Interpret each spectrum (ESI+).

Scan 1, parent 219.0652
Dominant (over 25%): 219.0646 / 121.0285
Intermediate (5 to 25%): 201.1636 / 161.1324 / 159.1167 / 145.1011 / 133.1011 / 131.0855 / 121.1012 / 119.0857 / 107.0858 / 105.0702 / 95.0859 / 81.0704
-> Ion formula probably C12H11O4+. Retention 556 s.
Fragment ions: 219.0646 C12H11O4+ (precursor); 131.0855 C10H11+; 121.0285 C7H5O2+; 119.0857 C9H11+; 105.0702 C8H9+

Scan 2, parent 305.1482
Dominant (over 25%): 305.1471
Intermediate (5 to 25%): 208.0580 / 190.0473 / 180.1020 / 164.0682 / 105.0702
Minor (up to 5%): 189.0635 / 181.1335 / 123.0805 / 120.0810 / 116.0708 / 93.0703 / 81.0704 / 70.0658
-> By mass alone: 123.0805 C8H11O+, 120.0810 C8H10N+, 116.0708 C5H10NO2+, 105.0702 C8H9+, 93.0703 C7H9+, 81.0704 C6H9+, 70.0658 C4H8N+. Commonly read as 120.0810 (phenylalanine immonium), 70.0658 (proline immonium), though other structures fit. No formula scored well. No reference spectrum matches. Retention 554 s.

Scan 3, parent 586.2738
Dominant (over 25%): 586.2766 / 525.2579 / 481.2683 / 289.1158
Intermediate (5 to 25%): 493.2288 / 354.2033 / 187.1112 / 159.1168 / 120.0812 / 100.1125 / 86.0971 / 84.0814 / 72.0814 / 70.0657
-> By mass alone: 159.1168 C12H15+, 120.0812 C8H10N+, 100.1125 C6H14N+, 84.0814 C5H10N+, 72.0814 C4H10N+, 70.0657 C4H8N+. Commonly read as 70.0657 (proline immonium), though other structures fit. No formula scored well. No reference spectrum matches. Retention 553 s.

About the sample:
MS platform: Q Exactive
Run type: medium control
Extract: methanol
Medium: MYM
Project: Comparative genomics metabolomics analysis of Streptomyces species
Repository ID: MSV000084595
